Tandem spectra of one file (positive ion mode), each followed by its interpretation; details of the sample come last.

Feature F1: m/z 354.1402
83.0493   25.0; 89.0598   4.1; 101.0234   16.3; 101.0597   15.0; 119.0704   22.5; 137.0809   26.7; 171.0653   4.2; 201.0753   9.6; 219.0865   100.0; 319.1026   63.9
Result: Losses from the precursor: H2O + NH3 to 319.1026. Small ions: 137.0809 C5H13O4+, 119.0704 C5H11O3+, 101.0597 C5H9O2+, 101.0234 C4H5O3+, 83.0493 C5H7O+. Eluted at 170 s.

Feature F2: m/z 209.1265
84.9599   11.8; 89.0598   54.9; 102.9701   3.3; 103.0754   100.0 C5H11O2+ (C4H7N2Na lost); 133.0860   18.5; 143.9969   4.0; 144.9999   3.0; 147.1017   5.5; 209.1255   88.5 precursor
Result: Tentative composition C9H18N2NaO2+. Another ion of the same compound would help confirm this. Eluted at 171 s.

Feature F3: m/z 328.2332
89.0598   81.8 C4H9O2+; 133.0859   63.2 C6H13O3+ (C8H21NO4 lost); 177.1122   22.7 C8H17O4+ (C6H17NO3 lost); 195.1226   5.1 C8H19O5+ (C6H15NO2 lost); 239.1490   4.2 C10H23O6+ (C4H11NO lost); 283.1752   100.0 C12H27O7+ (C2H7N lost); 328.2332   8.1 precursor
Result: [M+NH4]+ of C14H30O7; best candidate, uncertain: CCOCCOCCOCCOCCOCCOCCO. Class: Organooxygen compounds. Eluted at 173 s.
Structure candidates for C14H30O7 [M+NH4]+, most likely first: CCOCCOCCOCCOCCOCCOCCO, p=63%; not listed, p=37%

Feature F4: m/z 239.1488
89.0598   100.0 C4H9O2+ (C6H14O4 lost); 90.9765   5.0; 133.0860   48.6 C6H13O3+ (C4H10O3 lost); 239.1486   11.6 precursor
Result: [M+H]+ of C10H22O6; best candidate, uncertain: pentaethylene glycol, OCCOCCOCCOCCOCCO. Eluted at 174 s.
Structure candidates for C10H22O6 [M+H]+, most likely first: pentaethylene glycol, OCCOCCOCCOCCOCCO, p=65%; not listed, p=35%

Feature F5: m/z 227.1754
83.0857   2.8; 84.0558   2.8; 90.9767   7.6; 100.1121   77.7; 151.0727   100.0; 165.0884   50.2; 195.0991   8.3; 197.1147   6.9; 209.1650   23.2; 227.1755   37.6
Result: Ion formula C12H23N2O2+; adduct and structure open. A better scan would help confirm this. Much of the strong signal is not assigned to this ion. Eluted at 176 s.

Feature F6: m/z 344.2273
87.0441   9.0 C4H7O2+; 89.0598   100.0 C4H9O2+ from *CCOCCO; 115.0561   54.0; 133.0670   12.4; 133.0859   62.1 C6H13O3+ from *CCOCCOCCO; 159.0824   24.8; 177.1118   20.0 C8H17O4+ from *CCOCCOCCOCCO; 203.1083   43.9; 283.1751   70.0 C12H27O7+ from *OCCOCCOCCOCCOCCOCCO; 327.2025   6.0
Result: [M+NH4]+ of C14H30O8, probably heptaethylene glycol, OCCOCCOCCOCCOCCOCCOCCO. Class: Organooxygen compounds. Eluted at 177 s.
Structure candidates for C14H30O8 [M+NH4]+, most likely first: heptaethylene glycol, OCCOCCOCCOCCOCCOCCOCCO, p=76%; not listed, p=24%

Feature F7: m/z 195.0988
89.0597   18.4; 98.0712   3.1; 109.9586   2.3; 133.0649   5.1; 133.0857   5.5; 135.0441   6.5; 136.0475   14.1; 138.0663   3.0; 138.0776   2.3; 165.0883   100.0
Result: Losses from the precursor: CH2O to 165.0883. Small ions: 133.0857 C6H13O3+, 89.0597 C4H9O2+. Commonly read as 89.0597 (polyethylene glycol unit), though other structures fit. Eluted at 178 s.

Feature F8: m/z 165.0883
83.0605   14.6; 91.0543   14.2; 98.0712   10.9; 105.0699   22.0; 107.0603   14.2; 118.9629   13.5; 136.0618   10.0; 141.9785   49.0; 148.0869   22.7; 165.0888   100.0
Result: Small ions: 148.0869 C8H10N3+, 136.0618 C5H6N5+, 107.0603 C6H7N2+, 98.0712 C4H8N3+, 91.0543 C7H7+. Commonly read as 136.0618 (protonated adenine), 91.0543 (benzyl or tropylium), though other structures fit. Eluted at 179 s.

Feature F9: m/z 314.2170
87.0441   28.7 C4H7O2+; 89.0597   67.8 C4H9O2+; 103.0389   100.0 C4H7O3+; 131.0702   25.4 C6H11O3+ (C7H21NO4 lost); 133.0858   34.7 C6H13O3+ (C7H19NO4 lost); 147.0651   10.9 C6H11O4+ (C7H21NO3 lost); 175.0964   13.9; 177.1120   16.4; 269.1593   10.6 C11H25O7+ (C2H7N lost); 297.1542   41.1
Result: Tentative composition C13H32NO7+. Eluted at 180 s.

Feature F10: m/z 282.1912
87.0439   53.2 C4H7O2+ (C8H21NO4 lost); 101.0598   48.6 C5H9O2+ (C7H19NO4 lost); 175.0956   100.0; 282.1932   25.2 precursor
Result: Tentative composition C12H28NO6+. Another ion of the same compound would help confirm this. Eluted at 180 s.

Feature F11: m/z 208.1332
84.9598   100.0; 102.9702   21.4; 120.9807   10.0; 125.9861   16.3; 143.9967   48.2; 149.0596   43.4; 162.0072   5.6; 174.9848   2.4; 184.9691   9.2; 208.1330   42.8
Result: Tentative composition C12H18NO2+. Much of the strong signal is not assigned to this ion. Eluted at 181 s.

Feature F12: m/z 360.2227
87.0441   100.0 C4H7O2+; 89.0598   9.2 C4H9O2+; 113.0598   6.8 C6H9O2+; 117.0909   2.6; 131.0702   25.0 C6H11O3+; 133.0855   3.9; 175.0965   3.6; 201.1116   2.7; 219.1227   11.5; 307.1746   7.0 C14H27O7+ (2 H2O + NH3 lost)
Result: Tentative composition C14H34NO9+. Another ion of the same compound would help confirm this. Eluted at 182 s.

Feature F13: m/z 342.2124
87.0441   74.5 C4H7O2+; 89.0597   62.5 C4H9O2+; 103.0389   87.4 C4H7O3+; 131.0703   49.2 C6H11O3+; 133.0860   40.0 C6H13O3+; 175.0964   18.2 C8H15O4+ (C6H17NO4 lost); 177.1124   21.9 C8H17O4+ (C6H15NO4 lost); 251.1487   15.2 C11H23O6+ (C3H9NO2 lost); 297.1545   100.0 C12H25O8+ (C2H7N lost); 342.2099   17.4 precursor
Result: [M+NH4]+ of C14H28O8; a weak lead is CCOC(=O)COCCOCCOCCOCCOCCO or something close to it. Eluted at 184 s.
Structure candidates for C14H28O8 [M+NH4]+, most likely first: CCOC(=O)COCCOCCOCCOCCOCCO, p=42%; not listed, p=58%

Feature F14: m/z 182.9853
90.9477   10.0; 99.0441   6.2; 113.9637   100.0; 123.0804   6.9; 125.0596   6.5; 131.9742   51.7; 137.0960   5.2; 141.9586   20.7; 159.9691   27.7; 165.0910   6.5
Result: Probably not a sample metabolite as such: iron adduct ion, FeC5H7N2O2+. Eluted at 186 s.

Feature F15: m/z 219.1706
83.0857   6.9 C6H11+ (C4H12N2O3 lost); 87.0440   7.8 C4H7O2+ (C6H16N2O lost); 111.0803   5.4 C7H11O+ (C3H12N2O2 lost); 128.1065   8.3 C7H14NO+ (C3H9NO2 lost); 138.0907   5.9 C8H12NO+ (C2H11NO2 lost); 139.0753   32.0; 156.1017   86.3 C8H14NO2+ (C2H9NO lost); 166.0938   4.1; 174.1124   100.0 C8H16NO3+ (C2H7N lost); 184.1050   12.4
Result: C10H23N2O3+; most likely C10H19NO3 as [M+NH4]+. No structure assigned. Eluted at 189 s.

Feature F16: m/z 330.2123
87.0441   100.0 C4H7O2+; 89.0597   16.9 C4H9O2+; 121.0859   5.4 C5H13O3+; 131.0702   13.9 C6H11O3+ (C7H21NO5 lost); 133.0858   10.0 C6H13O3+ (C7H19NO5 lost); 163.0965   11.2 C7H15O4+ (C6H17NO4 lost); 175.0965   28.6 C8H15O4+ (C5H17NO4 lost); 195.1226   7.2 C8H19O5+ (C5H13NO3 lost); 207.1227   9.4; 263.1489   8.6 C12H23O6+ (CH9NO2 lost)
Result: C13H32NO8+; most likely C13H28O8 as [M+NH4]+. No structure assigned. Eluted at 189 s.
Structure candidates for C13H28O8 [M+NH4]+, most likely first: OCCOCCOCCOCCOCCOCC(O)CO, p=6%; COC(O)COCCOCCOCCOCCOCCO, p=5%; not listed, p=89%

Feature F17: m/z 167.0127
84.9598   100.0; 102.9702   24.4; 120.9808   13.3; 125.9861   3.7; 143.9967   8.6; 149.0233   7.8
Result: Likely inorganic or metal-containing ion. Eluted at 199 s.

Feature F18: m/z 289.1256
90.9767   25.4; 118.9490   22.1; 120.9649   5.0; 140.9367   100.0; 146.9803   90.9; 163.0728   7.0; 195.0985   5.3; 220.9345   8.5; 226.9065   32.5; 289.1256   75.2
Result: Ion formula C11H22NaO7+; adduct and structure open. Another ion of the same compound would help confirm this. Much of the strong signal is not assigned to this ion. Eluted at 199 s.

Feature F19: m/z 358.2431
87.0441   81.9 C4H7O2+; 89.0597   89.5 C4H9O2+; 103.0389   100.0 C4H7O3+; 131.0703   16.7 C6H11O3+; 133.0858   76.1 C6H13O3+; 175.0964   19.4 C8H15O4+ (C7H21NO4 lost); 177.1121   13.6 C8H17O4+ (C7H19NO4 lost); 195.1227   11.7 C8H19O5+ (C7H17NO3 lost); 239.1491   16.5 C10H23O6+ (C5H13NO2 lost); 341.1806   20.6
Result: Tentative composition C15H36NO8+. Eluted at 200 s.

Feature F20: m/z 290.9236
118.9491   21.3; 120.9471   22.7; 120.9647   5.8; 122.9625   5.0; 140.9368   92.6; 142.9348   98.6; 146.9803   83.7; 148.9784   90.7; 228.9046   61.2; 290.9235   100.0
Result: Likely inorganic or metal-containing ion. Eluted at 202 s.

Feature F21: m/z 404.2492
87.0441   100.0 C4H7O2+; 89.0597   18.7 C4H9O2+; 95.0490   3.7; 113.0598   11.2 C6H9O2+; 131.0702   16.2 C6H11O3+; 133.0859   11.7 C6H13O3+; 157.0860   2.7; 175.0962   9.1 C8H15O4+; 263.1484   2.4; 351.2012   9.1 C16H31O8+ (2 H2O + NH3 lost)
Result: Tentative composition C16H38NO10+. Another ion of the same compound would help confirm this. Eluted at 203 s.

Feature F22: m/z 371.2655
100.1123   9.6 C6H14N+; 128.0708   11.6 C6H10NO2+ from *C(=O)CCCCC(N)=O; 182.1539   23.6 C11H20NO+ (C7H15N3O3 lost); 210.1489   100.0 C12H20NO2+ (C6H15N3O2 lost); 227.1756   21.1 C12H23N2O2+ from *CCCCCCNC(=O)CCCCC(N)=O; 244.2022   16.8 C12H26N3O2+ from *NCCCCCCNC(=O)CCCCC(N)=O; 336.2281   9.5 C18H30N3O3+ (H2O + NH3 lost); 337.2128   27.8; 354.2389   32.9 C18H32N3O4+ (NH3 lost); 371.2655   25.2 precursor
Result: [M+H]+ of C18H34N4O4, probably N'-[6-[(6-amino-6-oxohexanoyl)amino]hexyl]hexanediamide, NC(=O)CCCCC(=O)NCCCCCCNC(=O)CCCCC(N)=O. Eluted at 206 s.
Structure candidates for C18H34N4O4 [M+H]+, most likely first: N'-[6-[(6-amino-6-oxohexanoyl)amino]hexyl]hexanediamide, NC(=O)CCCCC(=O)NCCCCCCNC(=O)CCCCC(N)=O, p=76%; not listed, p=24%

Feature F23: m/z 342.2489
87.0442   100.0 C4H7O2+; 89.0598   33.8 C4H9O2+; 99.0441   4.9 C5H7O2+; 131.0703   7.9 C6H11O3+; 133.0860   29.8 C6H13O3+; 175.0966   30.6 C8H15O4+ (C7H21NO3 lost); 177.1120   7.3 C8H17O4+ (C7H19NO3 lost); 239.1491   24.6 C10H23O6+ (C5H13NO lost); 263.1491   10.5; 297.1908   21.3 C13H29O7+ (C2H7N lost)
Result: C15H36NO7+; most likely C15H32O7 as [M+NH4]+. No structure assigned. Eluted at 207 s.

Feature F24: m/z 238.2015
107.9668   6.3; 117.0911   88.2 C6H13O2+ (C5H15NO2 lost); 135.0654   4.5; 149.0595   4.7; 175.1329   11.5 C9H19O3+ (C2H9NO lost); 179.0703   5.5; 179.2182   4.3; 193.1434   100.0 C9H21O4+ (C2H7N lost); 197.0772   4.3; 238.2021   8.3 precursor
Result: Tentative composition C11H28NO4+. Eluted at 207 s.
Structure candidates for C11H24O4 [M+NH4]+, most likely first: 1-[1-(1-ethoxypropan-2-yloxy)propan-2-yloxy]propan-2-ol, CCOCC(C)OCC(C)OCC(C)O, p=12%; 3-[3-(3-ethoxypropoxy)propoxy]propan-1-ol, CCOCCCOCCCOCCCO, p=5%; not listed, p=83%

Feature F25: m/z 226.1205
82.9894   10.9; 84.9599   28.7; 123.0204   100.0; 143.9969   26.7; 161.9697   9.1; 162.0072   56.7; 180.0174   6.7; 181.0625   66.5 C11H10NaO+ (C2H7N lost); 184.9700   24.2; 207.9855   5.1
Result: Tentative composition C13H17NNaO+. Another ion of the same compound would help confirm this. Eluted at 210 s.

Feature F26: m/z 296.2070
87.0442   31.6 C4H7O2+; 89.0596   12.1 C4H9O2+; 131.0702   14.1 C6H11O3+ (C7H19NO3 lost); 133.0861   4.8 C6H13O3+ (C7H17NO3 lost); 175.0963   5.3; 177.1111   3.9; 219.1224   7.1 C10H19O5+ (C3H11NO lost); 264.1794   6.2; 269.1590   5.3; 296.2074   100.0 precursor
Result: Tentative composition C13H30NO6+. Eluted at 212 s.

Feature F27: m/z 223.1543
89.0598   92.6 C4H9O2+ (C6H14O3 lost); 117.0910   100.0 C6H13O2+ (C4H10O3 lost); 133.0860   28.8 C6H13O3+ (C4H10O2 lost); 149.0232   7.1; 176.9806   77.5; 177.0912   6.3; 179.1249   5.9; 181.9853   5.3; 194.9908   12.8; 199.9966   78.5
Result: [M+H]+ of C10H22O5; best candidate, uncertain: 3,6,9,12-Tetraoxatetradecan-1-ol, CCOCCOCCOCCOCCO. Eluted at 215 s.
Structure candidates for C10H22O5 [M+H]+, most likely first: 3,6,9,12-Tetraoxatetradecan-1-ol, CCOCCOCCOCCOCCO, p=56%; not listed, p=44%

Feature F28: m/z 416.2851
87.0442   4.0; 89.0598   100.0 C4H9O2+; 133.0859   87.5 C6H13O3+; 177.1121   34.0 C8H17O4+; 221.1384   5.5 C10H21O5+ (C8H21NO4 lost); 239.1492   2.3; 283.1750   6.4 C12H27O7+ (C6H15NO2 lost); 327.2015   5.1 C14H31O8+ (C4H11NO lost); 371.2276   67.3 C16H35O9+ (C2H7N lost); 416.2853   16.3 precursor
Result: C18H42NO9+; most likely C18H38O9 as [M+NH4]+. No structure assigned. Class: Organooxygen compounds. Eluted at 216 s.
Structure candidates for C18H38O9 [M+NH4]+, most likely first: 3,6,9,12,15,18,21,24-octaoxahexacosan-1-ol, CCOCCOCCOCCOCCOCCOCCOCCOCCO, p=41%; not listed, p=59%

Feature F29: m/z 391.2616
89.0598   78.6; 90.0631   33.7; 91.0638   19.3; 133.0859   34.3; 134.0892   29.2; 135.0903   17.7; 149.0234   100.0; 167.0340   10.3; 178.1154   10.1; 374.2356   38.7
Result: Formula candidates: C19H39N2O4S+ (score 0.47, explains 55%). Losses from the precursor: NH3 to 374.2356. Small ions: 133.0859 C6H13O3+, 89.0598 C4H9O2+. Commonly read as 133.0859 (polyethylene glycol unit), 89.0598 (polyethylene glycol unit), though other structures fit. Eluted at 217 s.

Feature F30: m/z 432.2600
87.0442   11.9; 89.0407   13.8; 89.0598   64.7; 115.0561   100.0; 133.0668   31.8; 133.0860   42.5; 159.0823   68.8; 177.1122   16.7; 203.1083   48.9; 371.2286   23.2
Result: Small ions: 133.0860 C6H13O3+, 89.0598 C4H9O2+, 87.0442 C4H7O2+. Commonly read as 133.0860 (polyethylene glycol unit), 89.0598 (polyethylene glycol unit), though other structures fit. Eluted at 218 s.

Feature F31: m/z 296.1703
87.0441   37.1 C4H7O2+; 89.0598   50.6 C4H9O2+; 103.0390   100.0 C4H7O3+ (C8H19NO4 lost); 131.0703   32.5 C6H11O3+ (C6H15NO4 lost); 133.0858   21.6 C6H13O3+ (C6H13NO4 lost); 175.0966   15.2 C8H15O4+ (C4H11NO3 lost); 177.1121   15.4 C8H17O4+ (C4H9NO3 lost); 269.1592   15.3 C11H25O7+ (HCN lost); 279.1436   28.1 C12H23O7+ (NH3 lost); 296.1701   16.3 precursor
Result: [M+NH4]+ of C12H22O7; best candidate, uncertain: 1,4,7,10,13,16-hexaoxacyclooctadecan-2-one, O=C1COCCOCCOCCOCCOCCO1. Eluted at 218 s.
Structure candidates for C12H22O7 [M+NH4]+, most likely first: 1,4,7,10,13,16-hexaoxacyclooctadecan-2-one, O=C1COCCOCCOCCOCCOCCO1, p=66%; not listed, p=34%

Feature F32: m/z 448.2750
87.0441   100.0 C4H7O2+; 89.0598   20.1 C4H9O2+; 113.0595   13.0 C6H9O2+; 131.0701   14.7 C6H11O3+; 133.0859   13.5 C6H13O3+; 157.0860   4.1 C8H13O3+; 175.0963   4.6 C8H15O4+; 177.1122   4.3 C8H17O4+; 219.1235   5.5 C10H19O5+; 395.2281   6.9 C18H35O9+ (2 H2O + NH3 lost)
Result: Tentative composition C18H42NO11+. Eluted at 219 s.

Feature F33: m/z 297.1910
87.0441   10.3 C4H7O2+; 89.0598   90.9 C4H9O2+; 103.0390   27.8 C4H7O3+ (C9H22O4 lost); 103.0754   100.0 C5H11O2+ (C8H18O5 lost); 104.0423   12.1; 133.0859   41.9 C6H13O3+ (C7H16O4 lost); 147.1017   18.4 C7H15O3+ (C6H14O4 lost); 232.9281   43.0; 250.9388   29.8; 280.1471   10.6
Result: [M+H]+ of C13H28O7; best candidate, uncertain: hexaethylene glycol monomethyl ether, COCCOCCOCCOCCOCCOCCO. Eluted at 221 s.
Structure candidates for C13H28O7 [M+H]+, most likely first: hexaethylene glycol monomethyl ether, COCCOCCOCCOCCOCCOCCO, p=67%; not listed, p=33%

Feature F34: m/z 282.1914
87.0442   32.4 C4H7O2+ (C8H21NO4 lost); 88.0474   13.0; 89.0234   100.0 C3H5O3+ (C9H23NO3 lost); 89.0597   86.4 C4H9O2+ (C8H19NO4 lost); 115.0754   9.2 C6H11O2+ (C6H17NO4 lost); 133.0497   8.5 C5H9O4+ (C7H19NO2 lost); 133.0859   29.3 C6H13O3+ (C6H15NO3 lost); 177.1120   26.5 C8H17O4+ (C4H11NO2 lost); 265.1284   21.5; 282.1907   31.8 precursor
Result: Tentative composition C12H28NO6+. Eluted at 221 s.

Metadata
Acquired on: Q Exactive
Run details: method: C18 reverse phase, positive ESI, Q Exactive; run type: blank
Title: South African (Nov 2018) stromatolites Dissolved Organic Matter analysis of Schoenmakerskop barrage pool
